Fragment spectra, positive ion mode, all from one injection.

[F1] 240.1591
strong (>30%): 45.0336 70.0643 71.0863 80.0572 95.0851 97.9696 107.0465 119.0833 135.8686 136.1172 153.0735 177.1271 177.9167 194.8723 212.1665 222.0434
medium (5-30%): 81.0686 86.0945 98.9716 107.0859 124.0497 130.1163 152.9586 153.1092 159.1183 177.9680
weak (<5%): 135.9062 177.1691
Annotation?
Best ion formula, uncertain: C13H22NO3+. Some main peaks are unassigned, so the spectrum may be mixed.

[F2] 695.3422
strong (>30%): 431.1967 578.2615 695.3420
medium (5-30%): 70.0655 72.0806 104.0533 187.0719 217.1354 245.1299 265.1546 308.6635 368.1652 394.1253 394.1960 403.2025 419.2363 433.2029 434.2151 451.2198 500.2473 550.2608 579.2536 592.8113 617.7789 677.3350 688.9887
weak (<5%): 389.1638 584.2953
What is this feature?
Fragments with one fitting formula: 72.0806 C4H10N+, 70.0655 C4H8N+. No formula scored well. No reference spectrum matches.

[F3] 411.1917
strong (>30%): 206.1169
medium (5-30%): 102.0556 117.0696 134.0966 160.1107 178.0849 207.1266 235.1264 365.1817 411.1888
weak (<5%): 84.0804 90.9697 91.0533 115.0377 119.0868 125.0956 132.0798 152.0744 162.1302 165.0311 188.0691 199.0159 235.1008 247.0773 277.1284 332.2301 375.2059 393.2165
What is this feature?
Fragments with one fitting formula: 134.0966 C9H12N+, 117.0696 C9H9+. No formula scored well. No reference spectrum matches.

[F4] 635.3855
strong (>30%): 45.0342 [C2H5O+] 89.0596 [C4H9O2+] 133.0858 [C6H13O3+]
medium (5-30%): 87.0434 [C4H7O2+] 177.1116 [C8H17O4+] 221.1379 [C10H21O5+] 635.3811 [C28H59O15+ (precursor)]
weak (<5%): 59.0499 81.0695 90.0630 91.0768 117.0904 131.0678 135.1007 175.0941 179.1281 219.1212 [C10H19O5+] 265.1610 309.1913 397.2408 483.8832 509.1067 547.3336 574.2294 609.7073 617.3689 618.2517 627.7661
Best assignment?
Likely HO-PEG14-OH, OCCOCCOCCOCCOCCOCCOCCOCCOCCOCCOCCOCCOCCOCCO (C28H58O15, [M+H]+). Likely class: Organooxygen compounds. (p = 0.79).
Chance of each structure for C28H58O15 [M+H]+: HO-PEG14-OH, OCCOCCOCCOCCOCCOCCOCCOCCOCCOCCOCCOCCOCCOCCO, p=0.79; none of these, p=0.21

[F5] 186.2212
strong (>30%): 57.0702 [C4H9+ (C8H19N lost)] 186.2202 [C12H28N+ (precursor)]
medium (5-30%): 41.0387 [C3H5+ (C9H23N lost)] 74.0966 [C4H12N+ (C8H16 lost)] 98.0585 130.1584 [C8H20N+ (C4H8 lost)] 168.1357
weak (<5%): 44.0482 54.9843 68.9815 69.0712 72.0805 [C4H10N+ (C8H18 lost)] 73.9551 81.9482 86.0954 96.9384 100.9896 113.9642 119.0087 123.9624 126.9935 127.0290 131.0416 138.9761 140.9105 152.9467 159.0883 175.9980
Annotation?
Best ion formula, uncertain: C12H28N+. This spectrum alone may not be enough to confirm it. (p = 0.84).

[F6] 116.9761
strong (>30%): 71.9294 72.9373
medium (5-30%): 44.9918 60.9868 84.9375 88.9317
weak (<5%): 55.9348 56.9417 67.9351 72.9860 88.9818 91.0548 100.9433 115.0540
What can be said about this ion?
Likely inorganic or metal-containing ion. (p = 0.80).

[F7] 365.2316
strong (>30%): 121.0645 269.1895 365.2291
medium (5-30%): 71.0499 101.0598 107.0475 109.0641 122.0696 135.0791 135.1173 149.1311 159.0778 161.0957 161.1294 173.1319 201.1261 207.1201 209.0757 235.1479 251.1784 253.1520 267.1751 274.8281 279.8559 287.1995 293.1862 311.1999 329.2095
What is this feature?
Losses from the precursor: 2 H2O to 329.2095. Fragments with one fitting formula: 173.1319 C13H17+, 121.0645 C8H9O+, 101.0598 C5H9O2+. Candidate ion formulas, none certain: C21H33O5+ (score 0.38, explains 55%). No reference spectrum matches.

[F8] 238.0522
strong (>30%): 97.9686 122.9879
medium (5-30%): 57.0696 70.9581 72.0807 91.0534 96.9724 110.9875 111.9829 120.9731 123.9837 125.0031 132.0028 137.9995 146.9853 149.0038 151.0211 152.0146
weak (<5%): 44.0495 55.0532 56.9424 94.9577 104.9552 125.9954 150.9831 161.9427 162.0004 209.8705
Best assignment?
Likely inorganic or metal-containing ion. (p = 0.80).

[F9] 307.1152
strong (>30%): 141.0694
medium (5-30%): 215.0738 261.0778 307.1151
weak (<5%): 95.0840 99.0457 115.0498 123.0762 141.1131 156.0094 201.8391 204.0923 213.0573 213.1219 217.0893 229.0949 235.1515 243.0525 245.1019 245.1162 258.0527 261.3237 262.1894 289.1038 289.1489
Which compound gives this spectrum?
Fragments with one fitting formula: 141.0694 C11H9+. Candidate ion formulas, none certain: C12H23N2O3S2+ (score 0.33, explains 62%). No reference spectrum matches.

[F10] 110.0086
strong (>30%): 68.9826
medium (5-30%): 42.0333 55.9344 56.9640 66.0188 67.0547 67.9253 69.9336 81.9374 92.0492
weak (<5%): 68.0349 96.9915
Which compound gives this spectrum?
Likely inorganic or metal-containing ion. (p = 0.80).

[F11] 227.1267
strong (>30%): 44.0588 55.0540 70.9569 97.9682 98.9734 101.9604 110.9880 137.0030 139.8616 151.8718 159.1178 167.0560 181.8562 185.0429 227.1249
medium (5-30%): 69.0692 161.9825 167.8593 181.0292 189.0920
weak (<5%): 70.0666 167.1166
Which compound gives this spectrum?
Fragments with one fitting formula: 167.0560 C6H7N4O2+, 69.0692 C5H9+, 55.0540 C4H7+. No formula scored well. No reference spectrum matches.

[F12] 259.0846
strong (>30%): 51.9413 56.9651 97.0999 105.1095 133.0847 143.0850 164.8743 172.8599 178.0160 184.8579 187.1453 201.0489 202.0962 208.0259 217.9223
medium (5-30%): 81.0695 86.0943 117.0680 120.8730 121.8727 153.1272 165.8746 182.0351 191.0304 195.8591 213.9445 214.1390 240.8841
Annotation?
Fragments with one fitting formula: 143.0850 C11H11+, 81.0695 C6H9+. No formula scored well. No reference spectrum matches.

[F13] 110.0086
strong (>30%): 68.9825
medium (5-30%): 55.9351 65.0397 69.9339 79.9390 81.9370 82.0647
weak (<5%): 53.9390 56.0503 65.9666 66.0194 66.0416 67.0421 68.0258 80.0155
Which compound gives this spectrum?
Likely inorganic or metal-containing ion. (p = 0.80).

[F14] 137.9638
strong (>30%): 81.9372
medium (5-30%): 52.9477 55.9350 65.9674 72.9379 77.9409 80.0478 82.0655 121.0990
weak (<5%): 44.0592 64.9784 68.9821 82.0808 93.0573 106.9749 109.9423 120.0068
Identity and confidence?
Likely inorganic or metal-containing ion. (p = 0.80).

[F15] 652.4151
strong (>30%): 45.0342 [C2H5O+] 89.0598 [C4H9O2+] 133.0855 [C6H13O3+] 177.1112 [C8H17O4+] 635.3835 [C28H59O15+ (NH3 lost)] 652.4098 [C28H62NO15+ (precursor)]
medium (5-30%): 87.0440 [C4H7O2+] 175.0957 [C8H15O4+] 221.1389 265.1627 309.1890 [C14H29O7+] 353.2143 636.3867
weak (<5%): 91.0733 117.0917 131.0704 [C6H11O3+] 134.0892 219.1210 219.1326 310.1927 327.1991 371.2248 397.2392 485.2993 503.3046 547.3290 591.3566 595.3148
What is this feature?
Likely HO-PEG14-OH, OCCOCCOCCOCCOCCOCCOCCOCCOCCOCCOCCOCCOCCOCCO (C28H58O15, [M+NH4]+). (p = 0.85).
Chance of each structure for C28H58O15 [M+NH4]+: HO-PEG14-OH, OCCOCCOCCOCCOCCOCCOCCOCCOCCOCCOCCOCCOCCOCCO, p=0.85; none of these, p=0.15

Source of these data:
Source: Homo sapiens
MS platform: 6545 Q-TOF LC/MS
Dataset: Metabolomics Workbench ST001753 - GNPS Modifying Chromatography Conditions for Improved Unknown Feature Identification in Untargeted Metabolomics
Tags: GNPS
